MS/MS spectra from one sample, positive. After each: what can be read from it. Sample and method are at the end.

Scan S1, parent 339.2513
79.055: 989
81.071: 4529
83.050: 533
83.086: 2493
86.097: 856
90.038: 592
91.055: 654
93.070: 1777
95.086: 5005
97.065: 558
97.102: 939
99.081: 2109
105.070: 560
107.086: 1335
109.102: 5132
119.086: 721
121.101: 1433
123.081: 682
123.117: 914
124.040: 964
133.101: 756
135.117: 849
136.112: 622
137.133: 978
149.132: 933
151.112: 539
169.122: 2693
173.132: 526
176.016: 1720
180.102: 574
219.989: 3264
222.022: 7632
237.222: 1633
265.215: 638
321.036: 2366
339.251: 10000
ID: By mass alone: 169.122 C10H17O2+, 151.112 C10H15O+, 149.132 C11H17+, 137.133 C10H17+, 136.112 C9H14N+, 135.117 C10H15+, 133.101 C10H13+, 124.040 C6H6NO2+, 123.117 C9H15+, 123.081 C8H11O+, 121.101 C9H13+, 119.086 C9H11+, 109.102 C8H13+, 107.086 C8H11+, 105.070 C8H9+, 99.081 C6H11O+, 97.102 C7H13+, 97.065 C6H9O+, 95.086 C7H11+, 93.070 C7H9+, 91.055 C7H7+, 86.097 C5H12N+, 83.086 C6H11+, 83.050 C5H7O+, 79.055 C6H7+. No formula scored well. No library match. RT = 11.7 min

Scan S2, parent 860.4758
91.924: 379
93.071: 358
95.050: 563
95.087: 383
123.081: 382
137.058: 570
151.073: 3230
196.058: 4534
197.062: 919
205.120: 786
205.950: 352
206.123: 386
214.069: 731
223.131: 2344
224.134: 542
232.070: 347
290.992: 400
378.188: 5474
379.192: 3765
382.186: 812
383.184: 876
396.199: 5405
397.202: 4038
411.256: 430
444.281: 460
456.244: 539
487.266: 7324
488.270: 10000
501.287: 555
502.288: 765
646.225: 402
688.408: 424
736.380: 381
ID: [M+Na]+ of C44H71NO14; a weak lead is CC=CC1OC(O)(C(C)C(O)C(C)C2OC(=O)C(O)=CC(C)=CC(C)C(O)C(C)C(O)C(C)CC(C)=CC=CC2OC)CC(OC2CC(O)C(OC(N)=O)C(C)O2)C1C or something close to it. RT = 11.8 min.
Peaks:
95.050: C6H7O+
137.058: C6H10NaO2+
151.073: C7H12NaO2+
196.058: C7H11NNaO4+
205.120: C11H18NaO2+
214.069: C7H13NNaO5+
223.131: C11H20NaO3+
382.186: C19H28NO7+
383.184: C21H28NaO5+
396.199: C18H31NNaO7+
397.202: C24H29O5+
444.281: C19H42NO10+
456.244: C19H38NO11+
488.270: C20H42NO12+
501.287: C29H41O7+
502.288: C21H44NO12+
688.408: C38H58NO10+
Structure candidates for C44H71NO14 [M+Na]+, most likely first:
Concanamycin E, CC=CC1OC(O)(C(C)C(O)C(C)C2OC(=O)C(OC)=CC(C)=CC(C)C(O)CC(O)C(C)CC(C)=CC=CC2OC)CC(OC2CC(O)C(OC(N)=O)C(C)O2)C1C: 27%
CC=CC1OC(O)(C(C)C(O)C(C)C2OC(=O)C(OC)=CC(C)=CC(C)C(O)C(C)C(O)C(C)CC(C)=CC=CC2O)CC(OC2CC(O)C(OC(N)=O)C(C)O2)C1C: 10%
CC=CC1OC(O)(C(C)C(O)C(C)C2OC(=O)C(O)=CC(C)=CC(C)C(O)C(C)C(O)C(C)CC(C)=CC=CC2OC)CC(OC2CC(O)C(OC(N)=O)C(C)O2)C1C: 3%
none of these: 60%

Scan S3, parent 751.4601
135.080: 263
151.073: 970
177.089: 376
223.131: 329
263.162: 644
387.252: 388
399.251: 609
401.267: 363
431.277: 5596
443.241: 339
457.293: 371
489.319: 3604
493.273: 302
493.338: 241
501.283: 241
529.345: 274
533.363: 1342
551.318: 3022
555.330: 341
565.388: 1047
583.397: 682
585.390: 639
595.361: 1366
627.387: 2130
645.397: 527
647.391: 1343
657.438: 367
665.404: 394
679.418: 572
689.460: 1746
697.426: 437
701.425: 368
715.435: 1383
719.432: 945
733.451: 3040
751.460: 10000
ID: Ion formula probably C39H68NaO12+. RT = 11.8 min.
Peaks:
135.080: C9H11O+
151.073: C7H12NaO2+
177.089: C9H14NaO2+
223.131: C11H20NaO3+
263.162: C14H24NaO3+
399.251: C23H36NaO4+
401.267: C23H38NaO4+
431.277: C24H40NaO5+
443.241: C24H36NaO6+
457.293: C26H42NaO5+
489.319: C27H46NaO6+
493.338: C25H49O9+
501.283: C27H42NaO7+
583.397: C34H56NaO6+
645.397: C35H58NaO9+
657.438: C39H61O8+ (loss of H7NaO4)
689.460: C38H66NaO9+ (loss of CH2O3)
733.451: C39H66NaO11+ (loss of H2O)
751.460: C39H68NaO12+ (precursor)
Structure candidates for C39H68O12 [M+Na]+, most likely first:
CCC1(C2OC(C3OC(CO)(OCCOC)C(C)CC3C)CC2C)CCC(C2(C)CCC3(CC(O)C(C)C(C(C)C(OC)C(C)C(=O)O)O3)O2)O1: 10%
none of these: 90%

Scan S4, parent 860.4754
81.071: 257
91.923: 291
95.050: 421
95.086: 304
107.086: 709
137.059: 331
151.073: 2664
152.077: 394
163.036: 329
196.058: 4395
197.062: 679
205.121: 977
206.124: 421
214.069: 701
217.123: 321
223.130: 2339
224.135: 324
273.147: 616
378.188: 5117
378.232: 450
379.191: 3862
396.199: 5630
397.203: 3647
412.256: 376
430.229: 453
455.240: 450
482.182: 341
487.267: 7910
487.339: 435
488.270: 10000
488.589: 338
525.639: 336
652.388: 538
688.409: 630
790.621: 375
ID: [M+Na]+ of C44H71NO14; a weak lead is CC=CC1OC(O)(C(C)C(O)C(C)C2OC(=O)C(O)=CC(C)=CC(C)C(O)C(C)C(O)C(C)CC(C)=CC=CC2OC)CC(OC2CC(O)C(OC(N)=O)C(C)O2)C1C or something close to it. RT = 11.8 min.
Peaks:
95.050: C6H7O+
107.086: C8H11+
151.073: C7H12NaO2+
196.058: C7H11NNaO4+
205.121: C11H18NaO2+
214.069: C7H13NNaO5+
223.130: C11H20NaO3+
273.147: C15H22NaO3+
378.188: C18H29NNaO6+
379.191: C24H27O4+
396.199: C18H31NNaO7+
397.203: C24H29O5+
430.229: C17H36NO11+
487.267: C26H40NaO7+
487.339: C28H48NaO5+
488.270: C20H42NO12+
652.388: C29H59NNaO13+
Structure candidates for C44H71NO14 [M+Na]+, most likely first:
Concanamycin E, CC=CC1OC(O)(C(C)C(O)C(C)C2OC(=O)C(OC)=CC(C)=CC(C)C(O)CC(O)C(C)CC(C)=CC=CC2OC)CC(OC2CC(O)C(OC(N)=O)C(C)O2)C1C: 27%
CC=CC1OC(O)(C(C)C(O)C(C)C2OC(=O)C(OC)=CC(C)=CC(C)C(O)C(C)C(O)C(C)CC(C)=CC=CC2O)CC(OC2CC(O)C(OC(N)=O)C(C)O2)C1C: 10%
CC=CC1OC(O)(C(C)C(O)C(C)C2OC(=O)C(O)=CC(C)=CC(C)C(O)C(C)C(O)C(C)CC(C)=CC=CC2OC)CC(OC2CC(O)C(OC(N)=O)C(C)O2)C1C: 3%
none of these: 60%

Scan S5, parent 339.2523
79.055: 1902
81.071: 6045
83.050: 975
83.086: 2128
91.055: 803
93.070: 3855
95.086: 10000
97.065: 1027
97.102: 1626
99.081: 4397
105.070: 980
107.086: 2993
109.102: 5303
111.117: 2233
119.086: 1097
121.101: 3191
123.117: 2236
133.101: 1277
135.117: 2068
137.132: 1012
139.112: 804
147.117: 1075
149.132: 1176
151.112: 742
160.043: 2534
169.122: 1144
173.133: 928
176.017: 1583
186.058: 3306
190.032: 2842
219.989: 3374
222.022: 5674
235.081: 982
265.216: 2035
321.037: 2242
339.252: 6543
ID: Ion formula probably C20H35O4+. Another ion of the same compound would help confirm this. RT = 11.8 min.
Peaks:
79.055: C6H7+
81.071: C6H9+
83.050: C5H7O+
83.086: C6H11+
91.055: C7H7+
93.070: C7H9+
95.086: C7H11+
97.065: C6H9O+
97.102: C7H13+
99.081: C6H11O+
105.070: C8H9+
107.086: C8H11+
109.102: C8H13+
111.117: C8H15+
119.086: C9H11+
121.101: C9H13+
123.117: C9H15+
133.101: C10H13+
135.117: C10H15+
137.132: C10H17+
139.112: C9H15O+
147.117: C11H15+
149.132: C11H17+
151.112: C10H15O+
169.122: C10H17O2+
173.133: C13H17+
265.216: C17H29O2+ (loss of C3H6O2)
339.252: C20H35O4+ (precursor)

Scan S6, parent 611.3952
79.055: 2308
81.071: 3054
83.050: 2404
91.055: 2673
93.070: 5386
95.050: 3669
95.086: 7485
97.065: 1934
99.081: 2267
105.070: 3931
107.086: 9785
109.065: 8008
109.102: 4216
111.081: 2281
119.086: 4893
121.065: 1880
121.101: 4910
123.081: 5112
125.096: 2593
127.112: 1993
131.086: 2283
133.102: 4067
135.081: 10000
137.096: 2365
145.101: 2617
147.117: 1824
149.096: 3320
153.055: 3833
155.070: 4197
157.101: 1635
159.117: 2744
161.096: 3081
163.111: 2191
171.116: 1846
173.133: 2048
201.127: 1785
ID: By mass alone: 173.133 C13H17+, 159.117 C12H15+, 157.101 C12H13+, 155.070 C8H11O3+, 153.055 C8H9O3+, 149.096 C10H13O+, 147.117 C11H15+, 145.101 C11H13+, 137.096 C9H13O+, 135.081 C9H11O+, 133.102 C10H13+, 131.086 C10H11+, 127.112 C8H15O+, 125.096 C8H13O+, 123.081 C8H11O+, 121.101 C9H13+, 121.065 C8H9O+, 119.086 C9H11+, 111.081 C7H11O+, 109.102 C8H13+, 109.065 C7H9O+, 107.086 C8H11+, 105.070 C8H9+, 99.081 C6H11O+, 95.086 C7H11+, 95.050 C6H7O+, 93.070 C7H9+, 91.055 C7H7+, 83.050 C5H7O+. Ranked ion formulas (unconfirmed): C37H55O7+ (score 0.27, explains 96%). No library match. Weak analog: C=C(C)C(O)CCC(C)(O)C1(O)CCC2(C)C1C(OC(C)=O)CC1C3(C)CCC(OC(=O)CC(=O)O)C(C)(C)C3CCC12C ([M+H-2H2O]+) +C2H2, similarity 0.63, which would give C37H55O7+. RT = 11.9 min

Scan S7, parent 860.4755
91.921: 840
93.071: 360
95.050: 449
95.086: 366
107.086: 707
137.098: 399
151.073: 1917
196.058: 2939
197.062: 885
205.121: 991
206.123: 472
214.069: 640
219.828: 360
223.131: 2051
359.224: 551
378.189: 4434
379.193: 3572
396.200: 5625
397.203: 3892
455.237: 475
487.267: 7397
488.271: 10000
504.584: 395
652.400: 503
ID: [M+Na]+ of C44H71NO14; a weak lead is CC=CC1OC(O)(C(C)C(O)C(C)C2OC(=O)C(O)=CC(C)=CC(C)C(O)C(C)C(O)C(C)CC(C)=CC=CC2OC)CC(OC2CC(O)C(OC(N)=O)C(C)O2)C1C or something close to it. RT = 11.9 min.
Peaks:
95.050: C6H7O+
107.086: C8H11+
151.073: C7H12NaO2+
196.058: C7H11NNaO4+
205.121: C11H18NaO2+
214.069: C7H13NNaO5+
223.131: C11H20NaO3+
378.189: C18H29NNaO6+
396.200: C18H31NNaO7+
397.203: C24H29O5+
455.237: C34H31O+
487.267: C26H40NaO7+
488.271: C20H42NO12+
Structure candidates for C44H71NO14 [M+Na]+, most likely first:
Concanamycin E, CC=CC1OC(O)(C(C)C(O)C(C)C2OC(=O)C(OC)=CC(C)=CC(C)C(O)CC(O)C(C)CC(C)=CC=CC2OC)CC(OC2CC(O)C(OC(N)=O)C(C)O2)C1C: 27%
CC=CC1OC(O)(C(C)C(O)C(C)C2OC(=O)C(OC)=CC(C)=CC(C)C(O)C(C)C(O)C(C)CC(C)=CC=CC2O)CC(OC2CC(O)C(OC(N)=O)C(C)O2)C1C: 10%
CC=CC1OC(O)(C(C)C(O)C(C)C2OC(=O)C(O)=CC(C)=CC(C)C(O)C(C)C(O)C(C)CC(C)=CC=CC2OC)CC(OC2CC(O)C(OC(N)=O)C(C)O2)C1C: 3%
none of these: 60%

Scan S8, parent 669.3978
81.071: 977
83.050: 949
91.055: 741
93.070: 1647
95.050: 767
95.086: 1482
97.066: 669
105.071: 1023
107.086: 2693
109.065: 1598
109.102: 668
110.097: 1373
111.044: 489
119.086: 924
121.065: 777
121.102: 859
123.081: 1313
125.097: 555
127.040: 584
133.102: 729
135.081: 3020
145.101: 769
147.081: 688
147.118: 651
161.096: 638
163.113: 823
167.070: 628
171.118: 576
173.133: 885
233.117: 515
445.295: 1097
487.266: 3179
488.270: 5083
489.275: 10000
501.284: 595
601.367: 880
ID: By mass alone: 173.133 C13H17+, 145.101 C11H13+, 135.081 C9H11O+, 127.040 C6H7O3+, 121.102 C9H13+, 121.065 C8H9O+, 119.086 C9H11+, 110.097 C7H12N+, 109.065 C7H9O+, 107.086 C8H11+, 93.070 C7H9+, 91.055 C7H7+, 83.050 C5H7O+. No formula scored well. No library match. RT = 11.9 min

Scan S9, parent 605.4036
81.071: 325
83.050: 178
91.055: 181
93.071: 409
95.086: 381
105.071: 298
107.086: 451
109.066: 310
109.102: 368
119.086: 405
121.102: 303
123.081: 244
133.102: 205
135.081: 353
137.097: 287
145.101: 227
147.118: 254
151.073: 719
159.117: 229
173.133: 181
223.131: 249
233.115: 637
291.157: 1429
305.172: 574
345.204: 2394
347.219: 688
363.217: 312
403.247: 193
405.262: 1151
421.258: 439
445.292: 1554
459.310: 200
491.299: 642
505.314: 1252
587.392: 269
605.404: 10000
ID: Ion C33H58NaO8+, likely [M+Na]+ of C33H58O8; structure open. RT = 11.9 min.
Peaks:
81.071: C6H9+
83.050: C5H7O+
91.055: C7H7+
93.071: C7H9+
95.086: C7H11+
105.071: C8H9+
107.086: C8H11+
109.066: C7H9O+
109.102: C8H13+
119.086: C9H11+
121.102: C9H13+
123.081: C8H11O+
133.102: C10H13+
135.081: C9H11O+
137.097: C9H13O+
145.101: C11H13+
147.118: C11H15+
151.073: C7H12NaO2+
159.117: C12H15+
173.133: C13H17+
223.131: C11H20NaO3+
233.115: C12H18NaO3+
291.157: C15H24NaO4+
345.204: C19H30NaO4+
363.217: C21H31O5+
403.247: C22H36NaO5+
405.262: C22H38NaO5+
421.258: C22H38NaO6+
445.292: C25H42NaO5+
459.310: C26H44NaO5+
491.299: C26H44NaO7+
505.314: C27H46NaO7+
587.392: C33H56NaO7+ (loss of H2O)
605.404: C33H58NaO8+ (precursor)

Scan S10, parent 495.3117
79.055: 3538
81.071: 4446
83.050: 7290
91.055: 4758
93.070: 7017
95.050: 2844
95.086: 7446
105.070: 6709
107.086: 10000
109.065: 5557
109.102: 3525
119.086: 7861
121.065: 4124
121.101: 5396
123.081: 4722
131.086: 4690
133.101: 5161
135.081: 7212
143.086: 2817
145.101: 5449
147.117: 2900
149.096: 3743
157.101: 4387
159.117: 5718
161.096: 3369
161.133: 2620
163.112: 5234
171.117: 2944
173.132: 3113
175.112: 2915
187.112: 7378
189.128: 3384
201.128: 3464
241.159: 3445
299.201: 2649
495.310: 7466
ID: Ion formula probably C31H43O5+. RT = 12.0 min.
Peaks:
79.055: C6H7+
81.071: C6H9+
83.050: C5H7O+
91.055: C7H7+
93.070: C7H9+
95.050: C6H7O+
95.086: C7H11+
105.070: C8H9+
107.086: C8H11+
109.065: C7H9O+
109.102: C8H13+
119.086: C9H11+
121.065: C8H9O+
121.101: C9H13+
123.081: C8H11O+
131.086: C10H11+
133.101: C10H13+
135.081: C9H11O+
143.086: C11H11+
145.101: C11H13+
147.117: C11H15+
149.096: C10H13O+
157.101: C12H13+
159.117: C12H15+
161.096: C11H13O+
161.133: C12H17+
163.112: C11H15O+
171.117: C13H15+
173.132: C13H17+
175.112: C12H15O+
187.112: C13H15O+
189.128: C13H17O+
201.128: C14H17O+
241.159: C17H21O+
299.201: C20H27O2+
495.310: C31H43O5+ (precursor)

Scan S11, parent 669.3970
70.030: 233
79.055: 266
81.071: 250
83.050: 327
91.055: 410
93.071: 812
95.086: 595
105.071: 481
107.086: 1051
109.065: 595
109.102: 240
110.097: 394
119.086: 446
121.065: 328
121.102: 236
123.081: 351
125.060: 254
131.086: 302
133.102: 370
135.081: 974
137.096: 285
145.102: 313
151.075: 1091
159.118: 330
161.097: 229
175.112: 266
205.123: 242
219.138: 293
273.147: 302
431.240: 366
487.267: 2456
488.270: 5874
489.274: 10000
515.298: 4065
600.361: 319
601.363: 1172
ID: By mass alone: 135.081 C9H11O+, 109.065 C7H9O+, 107.086 C8H11+, 95.086 C7H11+. No formula scored well. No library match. RT = 12.0 min

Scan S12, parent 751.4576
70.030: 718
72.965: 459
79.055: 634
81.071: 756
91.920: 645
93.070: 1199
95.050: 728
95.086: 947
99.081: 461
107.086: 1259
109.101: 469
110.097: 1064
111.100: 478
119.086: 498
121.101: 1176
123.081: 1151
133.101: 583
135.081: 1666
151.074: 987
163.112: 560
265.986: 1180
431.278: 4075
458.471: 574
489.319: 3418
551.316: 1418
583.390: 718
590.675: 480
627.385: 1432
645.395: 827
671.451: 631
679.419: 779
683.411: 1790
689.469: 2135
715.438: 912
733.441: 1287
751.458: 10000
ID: Neutral losses: 2 H2O to 715.438. By mass alone: 163.112 C11H15O+, 135.081 C9H11O+, 133.101 C10H13+, 123.081 C8H11O+, 121.101 C9H13+, 119.086 C9H11+, 110.097 C7H12N+, 109.101 C8H13+, 107.086 C8H11+, 95.086 C7H11+, 95.050 C6H7O+, 93.070 C7H9+. No formula scored well. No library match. RT = 12.0 min

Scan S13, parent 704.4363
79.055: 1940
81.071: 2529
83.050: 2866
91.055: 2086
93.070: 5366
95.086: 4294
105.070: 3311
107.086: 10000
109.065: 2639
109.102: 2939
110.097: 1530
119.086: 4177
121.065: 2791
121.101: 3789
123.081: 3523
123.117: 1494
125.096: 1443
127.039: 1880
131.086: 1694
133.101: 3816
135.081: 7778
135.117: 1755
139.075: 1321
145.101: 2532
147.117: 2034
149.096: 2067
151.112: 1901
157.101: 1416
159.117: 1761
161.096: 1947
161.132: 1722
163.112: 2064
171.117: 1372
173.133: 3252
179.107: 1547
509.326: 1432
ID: Ion formula probably C39H62NO10+. RT = 12.1 min.
Peaks:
79.055: C6H7+
81.071: C6H9+
83.050: C5H7O+
91.055: C7H7+
93.070: C7H9+
95.086: C7H11+
105.070: C8H9+
107.086: C8H11+
109.065: C7H9O+
109.102: C8H13+
110.097: C7H12N+
119.086: C9H11+
121.065: C8H9O+
121.101: C9H13+
123.081: C8H11O+
123.117: C9H15+
125.096: C8H13O+
127.039: C6H7O3+
131.086: C10H11+
133.101: C10H13+
135.081: C9H11O+
135.117: C10H15+
139.075: C8H11O2+
145.101: C11H13+
147.117: C11H15+
149.096: C10H13O+
151.112: C10H15O+
157.101: C12H13+
159.117: C12H15+
161.096: C11H13O+
161.132: C12H17+
163.112: C11H15O+
171.117: C13H15+
173.133: C13H17+
179.107: C11H15O2+
509.326: C32H45O5+

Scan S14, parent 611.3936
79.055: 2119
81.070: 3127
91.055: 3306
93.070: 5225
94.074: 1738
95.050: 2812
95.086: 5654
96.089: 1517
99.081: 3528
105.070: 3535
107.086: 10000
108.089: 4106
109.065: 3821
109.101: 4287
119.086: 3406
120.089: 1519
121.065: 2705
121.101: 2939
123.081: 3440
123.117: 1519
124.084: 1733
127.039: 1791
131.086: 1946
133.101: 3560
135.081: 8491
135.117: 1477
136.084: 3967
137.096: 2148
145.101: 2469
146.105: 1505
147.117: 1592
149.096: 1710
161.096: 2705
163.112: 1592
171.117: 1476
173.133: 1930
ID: Ranked ion formulas (unconfirmed): C37H55O7+ (score 0.64, explains 90%). If right, neutral C37H54O7, [M+H]+. If C37H55O7+: fragment formulas: 173.133 C13H17+, 171.117 C13H15+, 163.112 C11H15O+, 161.096 C11H13O+, 149.096 C10H13O+, 147.117 C11H15+, 145.101 C11H13+, 137.096 C9H13O+, 135.117 C10H15+, 135.081 C9H11O+, 133.101 C10H13+, 131.086 C10H11+, 127.039 C6H7O3+, 123.117 C9H15+, 123.081 C8H11O+, 121.101 C9H13+, 121.065 C8H9O+, 119.086 C9H11+, 109.101 C8H13+, 109.065 C7H9O+, 107.086 C8H11+, 105.070 C8H9+, 99.081 C6H11O+, 95.086 C7H11+, 95.050 C6H7O+, 93.070 C7H9+, 91.055 C7H7+, 81.070 C6H9+, 79.055 C6H7+. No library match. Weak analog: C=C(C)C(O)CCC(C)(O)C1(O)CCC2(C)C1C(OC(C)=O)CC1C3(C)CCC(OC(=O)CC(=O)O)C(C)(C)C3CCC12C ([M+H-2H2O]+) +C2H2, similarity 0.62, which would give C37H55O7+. RT = 12.1 min

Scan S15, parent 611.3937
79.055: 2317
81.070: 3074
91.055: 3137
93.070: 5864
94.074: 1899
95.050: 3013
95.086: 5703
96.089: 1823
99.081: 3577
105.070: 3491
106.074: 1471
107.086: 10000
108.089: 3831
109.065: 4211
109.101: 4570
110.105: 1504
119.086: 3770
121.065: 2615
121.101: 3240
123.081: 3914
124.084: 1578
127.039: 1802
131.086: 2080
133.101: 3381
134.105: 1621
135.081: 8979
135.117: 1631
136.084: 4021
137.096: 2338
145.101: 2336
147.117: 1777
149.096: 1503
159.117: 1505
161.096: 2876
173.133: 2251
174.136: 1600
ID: Ranked ion formulas (unconfirmed): C37H55O7+ (score 0.69, explains 90%). If right, neutral C37H54O7, [M+H]+. If C37H55O7+: main product ions: 173.133 C13H17+, 161.096 C11H13O+, 159.117 C12H15+, 149.096 C10H13O+, 147.117 C11H15+, 145.101 C11H13+, 137.096 C9H13O+, 135.117 C10H15+, 135.081 C9H11O+, 133.101 C10H13+, 131.086 C10H11+, 127.039 C6H7O3+, 123.081 C8H11O+, 121.101 C9H13+, 121.065 C8H9O+, 119.086 C9H11+, 109.101 C8H13+, 109.065 C7H9O+, 107.086 C8H11+, 105.070 C8H9+, 99.081 C6H11O+, 95.086 C7H11+, 95.050 C6H7O+, 93.070 C7H9+, 91.055 C7H7+, 81.070 C6H9+, 79.055 C6H7+. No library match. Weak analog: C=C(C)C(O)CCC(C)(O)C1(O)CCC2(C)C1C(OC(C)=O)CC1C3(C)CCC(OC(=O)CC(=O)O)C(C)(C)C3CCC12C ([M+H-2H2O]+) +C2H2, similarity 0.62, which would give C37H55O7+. RT = 12.1 min

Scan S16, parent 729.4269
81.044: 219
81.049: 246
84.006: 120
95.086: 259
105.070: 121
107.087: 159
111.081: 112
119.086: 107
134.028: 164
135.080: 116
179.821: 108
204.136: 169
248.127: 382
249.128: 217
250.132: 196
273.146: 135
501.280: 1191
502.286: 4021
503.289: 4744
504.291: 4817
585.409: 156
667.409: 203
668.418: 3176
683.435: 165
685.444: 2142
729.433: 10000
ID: Ion formula probably C38H62N2NaO10+. RT = 12.2 min.
Peaks:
95.086: C7H11+
248.127: C12H19NNaO3+
249.128: C18H17O+
503.289: C28H41NO7+•
729.433: C38H62N2NaO10+ (precursor)

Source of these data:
Sample origin: Streptomyces scabiei
Acquired on: Q Exactive
Strain: 87.22
Extract: ethyl acetate
Medium: modified YMS agar
Genotype: wild type
Project: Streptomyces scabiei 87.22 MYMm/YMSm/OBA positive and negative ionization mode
Tags: plant pathogen Streptomyces scabiei
Repository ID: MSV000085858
